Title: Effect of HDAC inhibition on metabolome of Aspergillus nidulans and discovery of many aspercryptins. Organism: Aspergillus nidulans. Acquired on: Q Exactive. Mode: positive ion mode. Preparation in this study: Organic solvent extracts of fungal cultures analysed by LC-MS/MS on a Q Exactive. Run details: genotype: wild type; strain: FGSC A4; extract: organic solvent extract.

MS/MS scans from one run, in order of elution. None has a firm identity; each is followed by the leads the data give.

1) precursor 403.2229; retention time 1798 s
61.040,4 | 86.061,11 C4H8NO+ | 229.159,6 C16H21O+ | 239.143,6 C17H19O+ | 251.143,2 | 257.154,3 | 261.164,2 | 269.154,3 | 279.174,11 C20H23O+ | 289.159,7 C21H21O+ | 296.201,16 C20H26NO+ | 297.185,10 C20H25O2+ | 306.185,8 C21H24NO+ loss of CH7NO4 | 307.169,11 C21H23O2+ loss of CH8N2O3 | 314.212,2 | 322.180,3 | 324.196,29 C21H26NO2+ loss of CH5NO3 | 325.180,7 C21H25O3+ loss of CH6N2O2 | 342.206,100 C21H28NO3+ loss of CH3NO2 | 343.210,8 | 350.175,3 | 385.213,2
Interpretation: Tentative composition C22H31N2O5+. Confidence 0.77.

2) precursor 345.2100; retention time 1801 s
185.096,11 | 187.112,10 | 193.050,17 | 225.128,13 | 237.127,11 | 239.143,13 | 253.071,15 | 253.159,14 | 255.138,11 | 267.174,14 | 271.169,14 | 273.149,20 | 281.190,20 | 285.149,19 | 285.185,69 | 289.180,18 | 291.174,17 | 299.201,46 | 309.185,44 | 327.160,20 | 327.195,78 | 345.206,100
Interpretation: Probably not a sample metabolite as such: calcium adduct ion, CaC17H36NOCl+. Confidence 0.65.

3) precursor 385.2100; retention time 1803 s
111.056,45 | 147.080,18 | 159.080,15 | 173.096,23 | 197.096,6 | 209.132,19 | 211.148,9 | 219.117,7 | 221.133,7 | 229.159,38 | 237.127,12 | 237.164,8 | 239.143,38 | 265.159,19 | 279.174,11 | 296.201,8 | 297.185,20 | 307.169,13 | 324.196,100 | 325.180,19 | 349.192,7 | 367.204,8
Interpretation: Probably not a sample metabolite as such: calcium adduct ion, CaC14H34N4O4Na+. Confidence 0.67.

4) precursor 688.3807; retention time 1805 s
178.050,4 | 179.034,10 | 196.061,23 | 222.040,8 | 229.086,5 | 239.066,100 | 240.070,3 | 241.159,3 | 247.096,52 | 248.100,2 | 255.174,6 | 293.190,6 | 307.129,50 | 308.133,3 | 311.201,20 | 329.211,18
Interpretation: Formula candidates: C36H54N3O10+ (score 0.11, explains 97%). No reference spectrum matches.

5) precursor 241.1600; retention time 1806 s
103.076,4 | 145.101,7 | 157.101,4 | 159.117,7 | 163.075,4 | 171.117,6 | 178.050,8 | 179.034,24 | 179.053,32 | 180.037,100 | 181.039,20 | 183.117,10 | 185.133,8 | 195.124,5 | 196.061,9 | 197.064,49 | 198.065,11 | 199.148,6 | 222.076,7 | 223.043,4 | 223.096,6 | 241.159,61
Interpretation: Small ions: 171.117 C13H15+, 159.117 C12H15+, 145.101 C11H13+. No formula scored well. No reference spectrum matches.

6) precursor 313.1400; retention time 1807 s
91.055,100 C7H7+ | 149.023,50 C8H5O3+ | 179.034,2 | 254.162,2 | 294.193,4 | 295.060,7 | 295.207,2
Interpretation: Tentative composition C14H21N2O6+. This ion alone may not settle the call. Confidence 0.62.

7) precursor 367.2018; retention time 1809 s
111.056,100 C5H7N2O+ | 147.080,18 C10H11O+ | 159.080,15 C11H11O+ | 173.096,24 C12H13O+ | 209.132,31 C16H17+ | 229.159,30 C16H21O+ | 237.127,21 C17H17O+ | 239.143,34 C17H19O+ | 251.143,15 C18H19O+ | 253.159,16 C18H21O+ | 256.178,14 | 257.117,29 C16H17O3+ | 265.159,28 C19H21O+ | 289.143,93 | 307.169,16 C21H23O2+ loss of CH4N2O | 312.204,27 | 324.196,39 C21H26NO2+ loss of HNCO | 330.214,19 | 331.154,21 | 331.191,36 | 349.190,33 | 367.203,55 C22H27N2O3+ (precursor)
Interpretation: Tentative composition C22H27N2O3+. Confidence 0.65.

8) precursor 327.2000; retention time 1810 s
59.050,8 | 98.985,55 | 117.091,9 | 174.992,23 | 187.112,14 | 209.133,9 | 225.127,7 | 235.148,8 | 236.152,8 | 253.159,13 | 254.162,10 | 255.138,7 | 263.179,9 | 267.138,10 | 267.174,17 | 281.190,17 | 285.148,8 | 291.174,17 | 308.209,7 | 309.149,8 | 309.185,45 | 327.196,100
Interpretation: Small ions: 117.091 C6H13O2+, 59.050 C3H7O+. No formula scored well. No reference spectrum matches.

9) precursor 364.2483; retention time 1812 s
115.076,7 C6H11O2+ | 127.076,6 C7H11O2+ | 187.112,19 C13H15O+ | 197.132,7 C15H17+ | 223.148,8 | 227.143,6 | 235.148,10 C18H19+ | 237.164,10 C18H21+ | 239.143,8 | 241.159,100 | 253.159,23 C18H21O+ | 255.174,14 C18H23O+ | 269.154,8 C18H21O2+ loss of C3H13NO2 | 275.179,11 C21H23+ loss of H11NO4 | 283.206,12 C20H27O+ loss of CH7NO3 | 293.190,47 C21H25O+ loss of H9NO3 | 311.200,89 C21H27O2+ loss of 2 H2O + NH3 | 312.204,6 | 329.177,8 | 329.211,48 C21H29O3+ loss of H2O + NH3 | 345.206,8 | 347.222,6 C21H31O4+ loss of NH3
Interpretation: C21H34NO4+; most likely C21H30O4 as [M+NH4]+. No structure assigned. Confidence 0.94.
Candidates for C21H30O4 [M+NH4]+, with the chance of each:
Corticosterone, CC12CCC(=O)C=C1CCC1C2C(O)CC2(C)C(C(=O)CO)CCC12, p=0.13
something else, p=0.87

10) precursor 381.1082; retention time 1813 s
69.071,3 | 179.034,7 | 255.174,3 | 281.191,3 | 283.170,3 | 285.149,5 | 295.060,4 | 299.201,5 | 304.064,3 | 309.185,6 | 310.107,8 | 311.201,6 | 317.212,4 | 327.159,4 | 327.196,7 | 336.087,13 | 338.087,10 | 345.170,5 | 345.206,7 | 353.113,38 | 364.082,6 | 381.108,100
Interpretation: Precursor loses NH3 to 364.082, CO to 353.113, CH3NO to 336.087. Formula candidates: C20H17N2O6+ (score 0.80, explains 42%). The first would be C20H16N2O6 as [M+H]+. Under C20H17N2O6+: peaks explained: 364.082 C20H14NO6+, 353.113 C19H17N2O5+, 336.087 C19H14NO5+, 310.107 C18H16NO4+, 295.060 C17H11O5+, 179.034 C9H7O4+, 69.071 C5H9+. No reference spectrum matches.

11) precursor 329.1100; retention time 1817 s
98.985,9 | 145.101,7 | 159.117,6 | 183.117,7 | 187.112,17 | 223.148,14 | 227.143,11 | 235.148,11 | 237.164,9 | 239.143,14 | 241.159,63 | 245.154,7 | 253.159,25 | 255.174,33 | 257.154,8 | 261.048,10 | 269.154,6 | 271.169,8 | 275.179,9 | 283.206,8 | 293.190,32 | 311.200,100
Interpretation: Precursor loses C5H8 to 261.048. Small ions: 145.101 C11H13+. No formula scored well. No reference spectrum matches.

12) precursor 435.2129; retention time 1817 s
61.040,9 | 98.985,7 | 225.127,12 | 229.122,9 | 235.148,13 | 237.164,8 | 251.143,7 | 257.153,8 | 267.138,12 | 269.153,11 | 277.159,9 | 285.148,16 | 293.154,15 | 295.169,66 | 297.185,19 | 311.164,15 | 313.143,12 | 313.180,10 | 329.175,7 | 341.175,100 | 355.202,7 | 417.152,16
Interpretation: Formula candidates: C22H31N2O7+ (score 0.44, explains 95%). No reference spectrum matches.

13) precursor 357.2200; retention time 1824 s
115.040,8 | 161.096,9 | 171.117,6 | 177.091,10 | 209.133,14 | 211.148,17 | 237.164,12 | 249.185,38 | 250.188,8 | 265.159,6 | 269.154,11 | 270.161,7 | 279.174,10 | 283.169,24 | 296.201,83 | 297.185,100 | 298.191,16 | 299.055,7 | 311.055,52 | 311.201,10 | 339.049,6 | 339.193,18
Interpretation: Precursor loses C6H6 to 279.174. Small ions: 171.117 C13H15+. No formula scored well. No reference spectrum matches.

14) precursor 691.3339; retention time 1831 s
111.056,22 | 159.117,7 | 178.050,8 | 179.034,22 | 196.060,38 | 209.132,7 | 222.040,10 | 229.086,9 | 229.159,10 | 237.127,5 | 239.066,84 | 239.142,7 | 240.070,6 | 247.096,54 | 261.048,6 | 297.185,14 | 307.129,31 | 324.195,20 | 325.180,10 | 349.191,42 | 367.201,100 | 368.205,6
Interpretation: Small ions: 159.117 C12H15+, 111.056 C5H7N2O+. No formula scored well. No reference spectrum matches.

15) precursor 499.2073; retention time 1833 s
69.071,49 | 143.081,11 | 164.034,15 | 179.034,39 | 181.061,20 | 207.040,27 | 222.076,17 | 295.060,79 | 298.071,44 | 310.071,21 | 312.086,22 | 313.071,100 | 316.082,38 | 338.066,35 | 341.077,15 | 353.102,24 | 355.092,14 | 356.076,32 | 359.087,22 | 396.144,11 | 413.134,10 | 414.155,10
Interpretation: Small ions: 143.081 C6H11N2O2+, 69.071 C5H9+. Formula candidates: C26H31N2O8+ (score 0.38, explains 100%). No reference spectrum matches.

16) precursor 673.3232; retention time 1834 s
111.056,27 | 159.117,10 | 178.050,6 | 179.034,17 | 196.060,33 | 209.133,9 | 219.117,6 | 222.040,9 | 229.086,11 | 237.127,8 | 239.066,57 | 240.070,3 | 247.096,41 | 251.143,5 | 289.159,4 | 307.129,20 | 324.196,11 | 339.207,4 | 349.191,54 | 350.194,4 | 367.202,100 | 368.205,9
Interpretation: Small ions: 159.117 C12H15+, 111.056 C5H7N2O+. No formula scored well. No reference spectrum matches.

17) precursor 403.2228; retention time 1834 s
209.132,6 C16H17+ | 211.148,8 C16H19+ | 221.132,6 C17H17+ | 235.148,6 C18H19+ | 237.164,17 C18H21+ | 251.179,7 C19H23+ | 265.159,10 C19H21O+ | 279.174,19 C20H23O+ | 289.158,6 C21H21O+ | 296.201,13 C20H26NO+ | 297.185,100 C20H25O2+ | 298.189,8 | 307.169,18 C21H23O2+ loss of CH8N2O3 | 324.196,31 C21H26NO2+ loss of CH5NO3 | 325.180,76 C21H25O3+ loss of CH6N2O2 | 340.191,6 C21H26NO3+ loss of CH5NO2 | 342.069,7 | 342.206,69 C21H28NO3+ loss of CH3NO2 | 350.175,7 C22H24NO3+ loss of 2 H2O + NH3 | 357.219,7 C21H29N2O3+ loss of CH2O2 | 367.202,10 C22H27N2O3+ loss of 2 H2O | 368.185,11 C22H26NO4+ loss of H2O + NH3
Interpretation: Tentative composition C22H31N2O5+. Confidence 0.77.

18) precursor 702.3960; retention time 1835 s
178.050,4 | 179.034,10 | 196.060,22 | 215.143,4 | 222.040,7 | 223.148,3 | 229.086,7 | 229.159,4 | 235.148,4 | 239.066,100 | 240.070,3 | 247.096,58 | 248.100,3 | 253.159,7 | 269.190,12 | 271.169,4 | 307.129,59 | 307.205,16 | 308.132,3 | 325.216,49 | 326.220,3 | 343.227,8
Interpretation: Formula candidates: C37H56N3O10+ (score 0.09, explains 100%). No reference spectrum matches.

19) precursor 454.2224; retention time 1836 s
273.039,2 | 323.091,5 C19H15O5+ | 336.122,2 | 341.102,3 | 354.134,2 | 368.149,6 C21H22NO5+ loss of C5H10O | 370.128,5 C20H20NO6+ loss of C6H12 | 379.154,3 | 385.151,100 C21H23NO6+• | 386.159,51 C21H24NO6+ loss of C5H8 | 454.222,17 C26H32NO6+ (precursor)
Interpretation: Tentative composition C26H32NO6+. Confidence 0.68.

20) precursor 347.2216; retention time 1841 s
187.112,9 C13H15O+ | 201.127,10 C14H17O+ | 227.143,9 C16H19O+ | 237.164,6 C18H21+ | 239.143,10 | 243.065,24 | 243.138,7 C16H19O2+ | 245.154,14 C16H21O2+ | 253.159,9 C18H21O+ loss of C3H10O3 | 255.174,35 C18H23O+ loss of C3H8O3 | 257.154,9 C17H21O2+ loss of C4H10O2 | 269.154,10 C18H21O2+ loss of C3H10O2 | 287.055,33 | 287.164,7 C18H23O3+ loss of C3H8O | 293.190,16 C21H25O+ loss of 3 H2O | 301.071,17 | 311.200,100 C21H27O2+ loss of 2 H2O | 315.050,20 | 329.065,50 | 329.176,7 | 329.211,53 C21H29O3+ loss of H2O | 347.220,16 C21H31O4+ (precursor)
Interpretation: C21H31O4+; most likely C21H30O4 as [M+H]+. No structure assigned. Confidence 0.83.

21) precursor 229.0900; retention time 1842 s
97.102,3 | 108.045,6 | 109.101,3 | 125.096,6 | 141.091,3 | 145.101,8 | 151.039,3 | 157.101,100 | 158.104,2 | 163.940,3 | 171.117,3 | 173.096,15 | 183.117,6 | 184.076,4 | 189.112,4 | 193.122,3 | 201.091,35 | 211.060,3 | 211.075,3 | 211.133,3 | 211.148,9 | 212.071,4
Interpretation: Small ions: 157.101 C12H13+. No formula scored well. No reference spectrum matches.

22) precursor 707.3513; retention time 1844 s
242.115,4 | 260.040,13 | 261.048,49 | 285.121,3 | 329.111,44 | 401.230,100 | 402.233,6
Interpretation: Formula candidates: C37H52N2NaO10+ (score 0.24, explains 100%). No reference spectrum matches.
